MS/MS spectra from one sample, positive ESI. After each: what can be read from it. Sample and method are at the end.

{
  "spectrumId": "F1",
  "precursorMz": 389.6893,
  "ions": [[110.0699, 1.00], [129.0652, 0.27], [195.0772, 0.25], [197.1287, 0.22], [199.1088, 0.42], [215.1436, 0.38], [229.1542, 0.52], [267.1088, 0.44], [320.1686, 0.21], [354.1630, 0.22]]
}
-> Fragments with one fitting formula: 129.0652 C5H9N2O2+. RT 2.8 min.

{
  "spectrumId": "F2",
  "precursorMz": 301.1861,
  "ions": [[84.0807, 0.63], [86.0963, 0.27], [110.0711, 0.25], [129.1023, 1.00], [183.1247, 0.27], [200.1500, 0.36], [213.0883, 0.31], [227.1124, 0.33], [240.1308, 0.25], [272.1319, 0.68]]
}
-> Fragments with one fitting formula: 129.1023 C6H13N2O+, 110.0711 C5H8N3+, 86.0963 C5H12N+, 84.0807 C5H10N+. Commonly read as 110.0711 (histidine immonium), 86.0963 (leucine or isoleucine immonium), 84.0807 (lysine or pipecolate immonium), though other structures fit. RT 2.8 min.

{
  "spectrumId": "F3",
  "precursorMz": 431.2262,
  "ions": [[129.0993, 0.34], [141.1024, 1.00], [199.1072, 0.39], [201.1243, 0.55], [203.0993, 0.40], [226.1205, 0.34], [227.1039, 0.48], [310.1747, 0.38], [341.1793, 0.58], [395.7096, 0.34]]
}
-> Fragments with one fitting formula: 141.1024 C7H13N2O+. RT 2.8 min.

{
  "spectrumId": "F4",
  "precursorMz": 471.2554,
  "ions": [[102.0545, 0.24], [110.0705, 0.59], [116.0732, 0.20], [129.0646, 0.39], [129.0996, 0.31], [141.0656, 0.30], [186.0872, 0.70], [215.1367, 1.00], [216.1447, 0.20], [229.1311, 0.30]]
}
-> C20H35N6O7+; most likely C20H34N6O7 as [M+H]+. No structure assigned. Class: Polypeptides. A better scan would help confirm this. Estimated probability 0.72. RT 2.8 min.
Peaks: 102.0545 = C4H8NO2+; 110.0705 = C5H8N3+; 129.0646 = C5H9N2O2+; 141.0656 = C6H9N2O2+; 186.0872 = C7H12N3O3+; 216.1447 = C8H18N5O2+

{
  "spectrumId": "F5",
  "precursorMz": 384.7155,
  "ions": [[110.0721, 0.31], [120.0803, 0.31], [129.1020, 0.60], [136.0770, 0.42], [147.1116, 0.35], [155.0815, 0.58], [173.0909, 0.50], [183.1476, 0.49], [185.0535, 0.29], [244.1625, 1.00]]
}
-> Fragments with one fitting formula: 155.0815 C7H11N2O2+, 129.1020 C6H13N2O+, 120.0803 C8H10N+. Commonly read as 120.0803 (phenylalanine immonium), though other structures fit. RT 2.8 min.

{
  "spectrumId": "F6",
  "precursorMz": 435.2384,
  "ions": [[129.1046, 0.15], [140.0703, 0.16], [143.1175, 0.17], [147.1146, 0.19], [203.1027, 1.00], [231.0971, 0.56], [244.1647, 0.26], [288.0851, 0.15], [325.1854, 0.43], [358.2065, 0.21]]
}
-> Fragments with one fitting formula: 143.1175 C7H15N2O+, 140.0703 C7H10NO2+. RT 2.9 min.

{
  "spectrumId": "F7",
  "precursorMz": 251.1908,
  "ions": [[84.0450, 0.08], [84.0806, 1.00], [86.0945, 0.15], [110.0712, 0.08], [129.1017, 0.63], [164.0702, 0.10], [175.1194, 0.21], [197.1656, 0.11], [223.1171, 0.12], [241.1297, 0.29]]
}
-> No annotation. RT 2.9 min.

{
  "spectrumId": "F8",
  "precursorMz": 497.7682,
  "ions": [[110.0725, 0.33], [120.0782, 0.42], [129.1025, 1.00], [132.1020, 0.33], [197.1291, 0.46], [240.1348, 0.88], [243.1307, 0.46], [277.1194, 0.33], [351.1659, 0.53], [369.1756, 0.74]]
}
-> Fragments with one fitting formula: 132.1020 C6H14NO2+. RT 2.9 min.

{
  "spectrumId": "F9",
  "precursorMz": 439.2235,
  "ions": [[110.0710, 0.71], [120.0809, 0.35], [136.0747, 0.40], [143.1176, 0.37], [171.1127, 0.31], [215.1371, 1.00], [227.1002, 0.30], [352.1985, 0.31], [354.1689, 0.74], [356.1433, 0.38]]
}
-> Fragments with one fitting formula: 171.1127 C8H15N2O2+, 143.1176 C7H15N2O+, 120.0809 C8H10N+, 110.0710 C5H8N3+. Commonly read as 120.0809 (phenylalanine immonium), 110.0710 (histidine immonium), though other structures fit. RT 2.9 min.

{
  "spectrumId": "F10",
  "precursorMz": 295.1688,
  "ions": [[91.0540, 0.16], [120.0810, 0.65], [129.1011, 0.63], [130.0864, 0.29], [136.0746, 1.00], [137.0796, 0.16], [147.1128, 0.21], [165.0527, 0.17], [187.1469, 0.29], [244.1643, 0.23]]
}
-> Fragments with one fitting formula: 147.1128 C6H15N2O2+, 130.0864 C6H12NO2+, 120.0810 C8H10N+, 91.0540 C7H7+. Commonly read as 120.0810 (phenylalanine immonium), 91.0540 (benzyl or tropylium), though other structures fit. RT 2.9 min.

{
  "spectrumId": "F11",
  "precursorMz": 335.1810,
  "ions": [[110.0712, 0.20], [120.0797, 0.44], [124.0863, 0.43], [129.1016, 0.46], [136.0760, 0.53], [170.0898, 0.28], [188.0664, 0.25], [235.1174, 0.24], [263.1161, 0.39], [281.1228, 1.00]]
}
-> Fragments with one fitting formula: 129.1016 C6H13N2O+, 124.0863 C6H10N3+, 110.0712 C5H8N3+. Commonly read as 110.0712 (histidine immonium), though other structures fit. RT 2.9 min.

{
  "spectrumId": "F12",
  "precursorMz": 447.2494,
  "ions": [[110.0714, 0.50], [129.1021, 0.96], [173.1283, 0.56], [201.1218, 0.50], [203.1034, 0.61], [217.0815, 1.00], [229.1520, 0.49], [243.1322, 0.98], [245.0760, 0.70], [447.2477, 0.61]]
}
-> Fragments with one fitting formula: 173.1283 C8H17N2O2+, 129.1021 C6H13N2O+. RT 2.9 min.

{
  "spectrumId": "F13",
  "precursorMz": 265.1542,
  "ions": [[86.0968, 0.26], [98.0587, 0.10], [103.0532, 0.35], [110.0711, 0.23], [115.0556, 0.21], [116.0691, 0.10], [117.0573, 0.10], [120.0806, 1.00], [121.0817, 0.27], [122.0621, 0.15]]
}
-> [M+H]+ of C14H20N2O3; a weak lead is Phenylalanylvaline, CC(C)C(NC(=O)C(N)Cc1ccccc1)C(=O)O or something close to it. Class: Carboxylic acids and derivatives. Estimated probability 0.58. RT 2.9 min.
Peaks: 86.0968 = C5H12N+; 103.0532 = C8H7+; 117.0573 = C8H7N+•; 120.0806 = C8H10N+
Structure candidates for C14H20N2O3 [M+H]+, most likely first: Phenylalanylvaline, CC(C)C(NC(=O)C(N)Cc1ccccc1)C(=O)O (0.14); other (0.86)

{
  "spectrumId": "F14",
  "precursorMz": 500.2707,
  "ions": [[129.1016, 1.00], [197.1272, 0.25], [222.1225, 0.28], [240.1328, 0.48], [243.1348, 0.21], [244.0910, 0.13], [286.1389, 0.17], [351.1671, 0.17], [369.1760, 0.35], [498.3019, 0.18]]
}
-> Best ion formula, uncertain: C22H38N5O8+. A better scan would help confirm this. Estimated probability 0.81. RT 2.9 min.
Peaks: 129.1016 = C6H13N2O+; 197.1272 = C10H17N2O2+; 222.1225 = C11H16N3O2+; 240.1328 = C11H18N3O3+; 286.1389 = C12H20N3O5+; 369.1760 = C16H25N4O6+

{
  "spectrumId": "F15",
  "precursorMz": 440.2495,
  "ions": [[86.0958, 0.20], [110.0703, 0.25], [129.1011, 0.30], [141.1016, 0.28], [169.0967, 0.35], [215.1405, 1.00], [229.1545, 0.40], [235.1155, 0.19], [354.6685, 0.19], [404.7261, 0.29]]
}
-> Best ion formula, uncertain: C20H34N5O6+. The call may need more than this one scan. Estimated probability 0.70. RT 2.9 min.
Peaks: 86.0958 = C5H12N+; 110.0703 = C5H8N3+; 129.1011 = C6H13N2O+; 141.1016 = C7H13N2O+; 169.0967 = C8H13N2O2+; 215.1405 = C13H17N3+•; 229.1545 = C11H21N2O3+
Structure candidates for C20H33N5O6 [M+H]+, most likely first: CC(NC(=O)C1CCCN1C(=O)CNC(=O)C(NC(=O)C1CCCN1)C(C)C)C(=O)O (in silico) (0.10); other (0.90)

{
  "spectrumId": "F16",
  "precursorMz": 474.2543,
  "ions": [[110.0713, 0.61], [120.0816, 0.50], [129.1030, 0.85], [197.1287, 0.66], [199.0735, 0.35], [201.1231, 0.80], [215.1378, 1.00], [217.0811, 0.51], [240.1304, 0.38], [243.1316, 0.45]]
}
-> Fragments with one fitting formula: 110.0713 C5H8N3+. Commonly read as 110.0713 (histidine immonium), though other structures fit. RT 2.9 min.

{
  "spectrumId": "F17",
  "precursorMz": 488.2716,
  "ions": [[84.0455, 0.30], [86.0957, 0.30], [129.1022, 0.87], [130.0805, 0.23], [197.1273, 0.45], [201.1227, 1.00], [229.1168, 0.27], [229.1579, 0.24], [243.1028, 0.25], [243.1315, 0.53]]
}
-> Fragments with one fitting formula: 129.1022 C6H13N2O+, 86.0957 C5H12N+. Commonly read as 86.0957 (leucine or isoleucine immonium), though other structures fit. RT 2.9 min.

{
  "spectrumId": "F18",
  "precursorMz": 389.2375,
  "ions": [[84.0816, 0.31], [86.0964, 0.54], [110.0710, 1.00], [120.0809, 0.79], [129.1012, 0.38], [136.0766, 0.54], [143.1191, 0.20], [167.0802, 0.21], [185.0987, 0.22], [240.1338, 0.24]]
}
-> Fragments with one fitting formula: 120.0809 C8H10N+, 110.0710 C5H8N3+, 86.0964 C5H12N+. Commonly read as 120.0809 (phenylalanine immonium), 110.0710 (histidine immonium), 86.0964 (leucine or isoleucine immonium), though other structures fit. RT 3.0 min.

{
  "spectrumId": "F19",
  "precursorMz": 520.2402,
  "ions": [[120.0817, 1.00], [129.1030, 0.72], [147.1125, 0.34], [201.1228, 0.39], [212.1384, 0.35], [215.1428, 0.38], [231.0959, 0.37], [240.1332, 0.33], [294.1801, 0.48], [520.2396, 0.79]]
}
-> Fragments with one fitting formula: 147.1125 C6H15N2O2+. RT 3.0 min.

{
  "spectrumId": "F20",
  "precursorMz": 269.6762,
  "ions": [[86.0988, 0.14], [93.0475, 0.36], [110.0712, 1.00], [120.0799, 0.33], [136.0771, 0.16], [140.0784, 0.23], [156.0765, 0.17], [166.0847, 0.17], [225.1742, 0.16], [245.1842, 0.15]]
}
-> Unassigned. RT 3.0 min.

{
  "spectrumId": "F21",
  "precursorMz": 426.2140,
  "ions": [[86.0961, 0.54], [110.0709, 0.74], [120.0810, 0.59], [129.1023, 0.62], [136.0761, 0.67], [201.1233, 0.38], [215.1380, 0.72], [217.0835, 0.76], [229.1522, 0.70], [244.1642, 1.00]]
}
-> Fragments with one fitting formula: 129.1023 C6H13N2O+, 120.0810 C8H10N+, 110.0709 C5H8N3+, 86.0961 C5H12N+. Commonly read as 120.0810 (phenylalanine immonium), 110.0709 (histidine immonium), 86.0961 (leucine or isoleucine immonium), though other structures fit. RT 3.0 min.

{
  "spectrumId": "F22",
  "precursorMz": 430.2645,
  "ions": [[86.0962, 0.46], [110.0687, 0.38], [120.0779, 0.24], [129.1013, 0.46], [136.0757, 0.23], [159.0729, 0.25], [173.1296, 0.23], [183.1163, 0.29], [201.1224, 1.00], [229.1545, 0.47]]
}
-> C19H36N5O6+; most likely C19H35N5O6 as [M+H]+. No structure assigned. Class: Carboxylic acids and derivatives. A better scan would help confirm this. Estimated probability 0.89. RT 3.0 min.
Peaks: 86.0962 = C5H12N+; 129.1013 = C6H13N2O+; 136.0757 = C8H10NO+; 183.1163 = C14H15+; 201.1224 = C9H17N2O3+; 229.1545 = C11H21N2O3+
Structure candidates for C19H35N5O6 [M+H]+, most likely first: CC(C)CC(N)C(=O)NC(CCC(N)=O)C(=O)NC(C)C(=O)NC(C(=O)O)C(C)C (0.19); CCC(C)C(N)C(=O)NC(CCC(N)=O)C(=O)NC(C)C(=O)NC(C(=O)O)C(C)C (in silico) (0.12); other (0.69)

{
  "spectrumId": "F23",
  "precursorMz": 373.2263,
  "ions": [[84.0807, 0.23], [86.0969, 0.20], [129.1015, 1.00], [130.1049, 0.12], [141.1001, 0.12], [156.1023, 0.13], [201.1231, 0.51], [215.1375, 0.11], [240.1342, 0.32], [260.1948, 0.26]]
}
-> Ranked ion formulas (unconfirmed): C17H33N4O3S+, score 0.09. Fragments with one fitting formula: 129.1015 C6H13N2O+, 84.0807 C5H10N+. Commonly read as 84.0807 (lysine or pipecolate immonium), though other structures fit. RT 3.0 min.

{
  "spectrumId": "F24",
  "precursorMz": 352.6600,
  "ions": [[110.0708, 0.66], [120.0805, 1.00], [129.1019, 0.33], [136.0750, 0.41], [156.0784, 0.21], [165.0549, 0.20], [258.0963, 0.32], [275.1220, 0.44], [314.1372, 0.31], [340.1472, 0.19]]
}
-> Fragments with one fitting formula: 136.0750 C8H10NO+, 129.1019 C6H13N2O+, 120.0805 C8H10N+, 110.0708 C5H8N3+. Commonly read as 136.0750 (tyrosine immonium), 120.0805 (phenylalanine immonium), 110.0708 (histidine immonium), though other structures fit. RT 3.0 min.

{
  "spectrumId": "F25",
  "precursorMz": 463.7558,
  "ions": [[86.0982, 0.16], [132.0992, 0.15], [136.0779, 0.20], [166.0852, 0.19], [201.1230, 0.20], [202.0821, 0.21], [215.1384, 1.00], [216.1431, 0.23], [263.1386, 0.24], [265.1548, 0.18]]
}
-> No confident match or formula. RT 3.0 min.

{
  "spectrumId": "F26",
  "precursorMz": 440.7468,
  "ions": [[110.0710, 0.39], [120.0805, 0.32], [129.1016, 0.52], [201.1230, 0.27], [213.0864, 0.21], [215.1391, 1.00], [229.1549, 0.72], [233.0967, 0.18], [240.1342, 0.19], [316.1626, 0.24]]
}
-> Fragments with one fitting formula: 129.1016 C6H13N2O+, 120.0805 C8H10N+, 110.0710 C5H8N3+. Commonly read as 120.0805 (phenylalanine immonium), 110.0710 (histidine immonium), though other structures fit. RT 3.0 min.

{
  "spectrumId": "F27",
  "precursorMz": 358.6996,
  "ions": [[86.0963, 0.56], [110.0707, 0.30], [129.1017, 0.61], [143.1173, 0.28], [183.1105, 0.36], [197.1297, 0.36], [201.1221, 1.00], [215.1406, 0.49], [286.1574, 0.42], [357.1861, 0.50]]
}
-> Fragments with one fitting formula: 143.1173 C7H15N2O+, 129.1017 C6H13N2O+, 110.0707 C5H8N3+, 86.0963 C5H12N+. Commonly read as 110.0707 (histidine immonium), 86.0963 (leucine or isoleucine immonium), though other structures fit. RT 3.0 min.

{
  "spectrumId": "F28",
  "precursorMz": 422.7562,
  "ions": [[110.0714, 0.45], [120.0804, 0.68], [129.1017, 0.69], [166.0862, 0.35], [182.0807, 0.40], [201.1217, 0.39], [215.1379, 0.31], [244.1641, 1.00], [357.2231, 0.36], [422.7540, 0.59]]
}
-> Fragments with one fitting formula: 166.0862 C9H12NO2+, 129.1017 C6H13N2O+, 120.0804 C8H10N+. Commonly read as 120.0804 (phenylalanine immonium), though other structures fit. RT 3.0 min.

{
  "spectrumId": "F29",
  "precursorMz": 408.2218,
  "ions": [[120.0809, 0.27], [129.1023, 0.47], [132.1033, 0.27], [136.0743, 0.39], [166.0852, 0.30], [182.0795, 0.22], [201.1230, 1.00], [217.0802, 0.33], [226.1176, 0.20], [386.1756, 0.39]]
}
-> Fragments with one fitting formula: 129.1023 C6H13N2O+, 120.0809 C8H10N+. Commonly read as 120.0809 (phenylalanine immonium), though other structures fit. RT 3.0 min.

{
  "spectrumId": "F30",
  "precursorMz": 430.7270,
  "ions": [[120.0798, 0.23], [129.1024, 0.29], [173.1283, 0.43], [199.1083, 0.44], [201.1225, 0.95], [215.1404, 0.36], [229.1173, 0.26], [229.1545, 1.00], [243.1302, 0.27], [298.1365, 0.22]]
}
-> Fragments with one fitting formula: 173.1283 C8H17N2O2+, 129.1024 C6H13N2O+. RT 3.0 min.

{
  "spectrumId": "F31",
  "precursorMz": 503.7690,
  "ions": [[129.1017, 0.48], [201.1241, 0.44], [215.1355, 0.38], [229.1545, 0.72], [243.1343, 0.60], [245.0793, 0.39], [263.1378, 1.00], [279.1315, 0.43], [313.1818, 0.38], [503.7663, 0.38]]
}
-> Fragments with one fitting formula: 129.1017 C6H13N2O+. RT 3.0 min.

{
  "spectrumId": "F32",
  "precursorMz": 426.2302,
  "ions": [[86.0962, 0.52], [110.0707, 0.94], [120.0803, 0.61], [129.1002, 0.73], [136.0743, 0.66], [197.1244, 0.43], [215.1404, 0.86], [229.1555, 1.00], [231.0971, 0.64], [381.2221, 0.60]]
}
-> Fragments with one fitting formula: 120.0803 C8H10N+, 110.0707 C5H8N3+, 86.0962 C5H12N+. Commonly read as 120.0803 (phenylalanine immonium), 110.0707 (histidine immonium), 86.0962 (leucine or isoleucine immonium), though other structures fit. RT 3.0 min.

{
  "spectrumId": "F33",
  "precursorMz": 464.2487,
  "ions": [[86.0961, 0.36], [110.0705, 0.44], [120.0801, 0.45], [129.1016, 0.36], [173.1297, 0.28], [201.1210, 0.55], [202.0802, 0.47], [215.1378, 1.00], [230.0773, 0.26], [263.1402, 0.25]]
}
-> Best ion formula, uncertain: C22H34N5O6+. The call may need more than this one scan. Estimated probability 0.67. RT 3.0 min.
Peaks: 86.0961 = C5H12N+; 110.0705 = C5H8N3+; 120.0801 = C8H10N+; 129.1016 = C6H13N2O+; 215.1378 = C10H19N2O3+; 230.0773 = C8H12N3O5+
Structure candidates for C22H33N5O6 [M+H]+, most likely first: CC(C)CC(NC(=O)C(Cc1ccccc1)NC(=O)C(N)CC(N)=O)C(=O)NC(C)C(=O)O (in silico) (0.07); CCC(C)C(NC(=O)C(Cc1ccccc1)NC(=O)C(N)CC(N)=O)C(=O)NC(C)C(=O)O (in silico) (0.03); other (0.90)

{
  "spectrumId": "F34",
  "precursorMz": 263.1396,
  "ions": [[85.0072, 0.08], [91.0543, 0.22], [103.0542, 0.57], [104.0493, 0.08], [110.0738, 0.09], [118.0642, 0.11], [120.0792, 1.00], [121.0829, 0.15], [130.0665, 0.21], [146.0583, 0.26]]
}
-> Fragments with one fitting formula: 118.0642 C8H8N+, 104.0493 C7H6N+, 103.0542 C8H7+, 91.0543 C7H7+. Commonly read as 91.0543 (benzyl or tropylium), though other structures fit. RT 3.0 min.

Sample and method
Sample origin: Homo sapiens
MS platform: maXis
Sample: clinical group: cystic fibrosis; method: Bruker maXis Impact II, C18 reversed-phase LC-MS/MS; extract: ethyl acetate and methanol; material: sputum
Project: Longitudinal CF Sputum Samples
